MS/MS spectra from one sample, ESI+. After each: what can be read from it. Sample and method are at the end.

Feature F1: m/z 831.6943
- 125.000 / 30
- 184.073 / 1000 C5H15NO4P+
- 185.077 / 74
Assignment: C47H96N2O7P+; most likely C47H95N2O7P as [M+H]+. No structure assigned. Eluted at 1345 s.

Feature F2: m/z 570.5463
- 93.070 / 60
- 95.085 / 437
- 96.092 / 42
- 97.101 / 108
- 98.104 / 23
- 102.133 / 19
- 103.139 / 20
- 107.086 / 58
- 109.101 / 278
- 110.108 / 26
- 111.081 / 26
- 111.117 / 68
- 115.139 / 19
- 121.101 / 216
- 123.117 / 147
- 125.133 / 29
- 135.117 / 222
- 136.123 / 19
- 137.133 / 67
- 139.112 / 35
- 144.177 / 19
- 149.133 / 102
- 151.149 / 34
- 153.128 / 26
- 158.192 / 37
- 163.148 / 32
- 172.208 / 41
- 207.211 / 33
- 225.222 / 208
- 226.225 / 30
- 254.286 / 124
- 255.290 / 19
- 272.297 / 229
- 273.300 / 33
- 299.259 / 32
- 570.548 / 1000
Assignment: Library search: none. No confident formula. By mass alone: 163.148 C12H19+, 153.128 C10H17O+, 151.149 C11H19+, 149.133 C11H17+, 139.112 C9H15O+, 137.133 C10H17+, 135.117 C10H15+, 125.133 C9H17+, 123.117 C9H15+, 121.101 C9H13+, 111.117 C8H15+, 111.081 C7H11O+, 109.101 C8H13+, 107.086 C8H11+, 97.101 C7H13+, 95.085 C7H11+, 93.070 C7H9+. Eluted at 1351 s.

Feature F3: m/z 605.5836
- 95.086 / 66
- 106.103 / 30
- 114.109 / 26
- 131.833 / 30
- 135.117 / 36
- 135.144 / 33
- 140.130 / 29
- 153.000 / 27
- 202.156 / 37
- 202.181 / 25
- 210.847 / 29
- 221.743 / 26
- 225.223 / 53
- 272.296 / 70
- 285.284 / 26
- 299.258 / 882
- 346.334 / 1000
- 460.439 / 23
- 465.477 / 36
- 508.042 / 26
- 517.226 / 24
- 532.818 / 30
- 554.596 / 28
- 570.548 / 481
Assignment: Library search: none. No confident formula. Mass differences fit H2O + NH3 to 570.548. By mass alone: 95.086 C7H11+. Eluted at 1353 s.

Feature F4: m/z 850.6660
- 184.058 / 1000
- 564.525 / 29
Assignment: Ion formula probably C50H93NO7P+. A better scan would help confirm this. Eluted at 1367 s.

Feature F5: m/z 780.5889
- 361.310 / 227 C24H41O2+
- 420.361 / 1000
- 599.690 / 29
- 639.657 / 21
- 655.703 / 21
- 762.682 / 111
Assignment: Ion formula probably C45H83NO7P+. A better scan would help confirm this. Eluted at 1380 s.

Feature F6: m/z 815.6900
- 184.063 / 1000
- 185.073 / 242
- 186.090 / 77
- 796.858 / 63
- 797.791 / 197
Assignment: A weak lead: SM 42:2;O2, C47H93N2O6P, [M+H]+. What was isolated is the M+2 isotope of that ion. Eluted at 1395 s.

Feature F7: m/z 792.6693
- 264.244 / 604
- 366.382 / 21
- 600.652 / 43
- 612.629 / 1000 C39H82NO3+
- 614.627 / 157
- 630.634 / 294
Assignment: Likely the lipid HexCer 42:2;O2 (C48H91NO8, [M+H-H2O]+). A better scan would help confirm this. Eluted at 1401 s.

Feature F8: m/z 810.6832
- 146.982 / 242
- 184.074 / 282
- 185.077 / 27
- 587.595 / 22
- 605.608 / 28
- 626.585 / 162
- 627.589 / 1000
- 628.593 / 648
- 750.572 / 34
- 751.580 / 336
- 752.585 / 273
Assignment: Ion formula probably C48H92NO8+. A better scan would help confirm this. Eluted at 1403 s.

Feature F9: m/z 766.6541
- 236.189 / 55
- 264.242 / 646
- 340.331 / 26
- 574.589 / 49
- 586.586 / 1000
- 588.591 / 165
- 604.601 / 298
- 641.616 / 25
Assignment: Ion formula probably C46H88NO7+. Eluted at 1406 s.

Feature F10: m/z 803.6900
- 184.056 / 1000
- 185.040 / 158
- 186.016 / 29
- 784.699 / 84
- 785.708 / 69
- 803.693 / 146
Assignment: Ion formula probably C46H94N2O6P+. What was isolated is the M+2 isotope of that ion. Eluted at 1431 s.

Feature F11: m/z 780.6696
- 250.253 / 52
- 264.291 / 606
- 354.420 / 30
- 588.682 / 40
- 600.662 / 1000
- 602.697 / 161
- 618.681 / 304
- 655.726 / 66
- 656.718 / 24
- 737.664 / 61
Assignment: Composition C47H90NO7+; not identified further. A better scan would help confirm this. Eluted at 1435 s.

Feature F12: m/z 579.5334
- 95.085 / 339 C7H11+
- 96.089 / 16
- 97.101 / 143 C7H13+
- 98.104 / 9
- 99.080 / 7
- 109.101 / 256 C8H13+
- 110.105 / 16
- 111.117 / 78 C8H15+
- 123.117 / 162 C9H15+
- 124.120 / 11
- 125.133 / 28 C9H17+
- 137.133 / 79 C10H17+
- 139.149 / 7
- 151.148 / 33 C11H19+
- 165.164 / 22 C12H21+
- 179.180 / 13
- 193.196 / 7
- 221.227 / 26 C16H29+
- 239.237 / 142 C16H31O+
- 240.241 / 19
- 249.258 / 26 C18H33+
- 267.269 / 90 C18H35O+
- 268.272 / 13
- 579.535 / 1000 C37H71O4+ (precursor)
Assignment: Ion formula probably C37H71O4+. Eluted at 1440 s.

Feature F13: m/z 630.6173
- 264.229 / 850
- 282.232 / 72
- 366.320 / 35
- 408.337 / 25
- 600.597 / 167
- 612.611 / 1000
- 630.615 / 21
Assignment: Ion formula probably C42H80NO2+. A better scan would help confirm this. Eluted at 1459 s.

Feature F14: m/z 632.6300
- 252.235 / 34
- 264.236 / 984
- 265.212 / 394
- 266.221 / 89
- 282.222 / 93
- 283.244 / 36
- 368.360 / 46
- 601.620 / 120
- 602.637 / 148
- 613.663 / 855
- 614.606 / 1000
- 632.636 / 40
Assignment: Composition C42H82NO2+; not identified further. A better scan would help confirm this. Much of the strong signal is not assigned to this ion. Eluted at 1460 s.

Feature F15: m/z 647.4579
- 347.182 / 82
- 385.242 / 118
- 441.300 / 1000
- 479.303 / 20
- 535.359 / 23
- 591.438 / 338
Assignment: Composition C42H64O3P+; not identified further. A better scan would help confirm this. Eluted at 1470 s.

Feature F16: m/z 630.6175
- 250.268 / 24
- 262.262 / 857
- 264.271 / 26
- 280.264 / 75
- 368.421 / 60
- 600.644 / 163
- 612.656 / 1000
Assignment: Ion formula probably C42H80NO2+. Much of the strong signal is not assigned to this ion. Eluted at 1471 s.

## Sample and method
Sample origin: Homo sapiens
Mass spectrometer: LTQ Velos ETD
Preparation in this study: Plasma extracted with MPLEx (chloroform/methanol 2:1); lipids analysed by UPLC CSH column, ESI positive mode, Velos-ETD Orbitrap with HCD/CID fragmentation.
Material: blood plasma
Method: LC-MS/MS lipidomics, positive mode
Clinical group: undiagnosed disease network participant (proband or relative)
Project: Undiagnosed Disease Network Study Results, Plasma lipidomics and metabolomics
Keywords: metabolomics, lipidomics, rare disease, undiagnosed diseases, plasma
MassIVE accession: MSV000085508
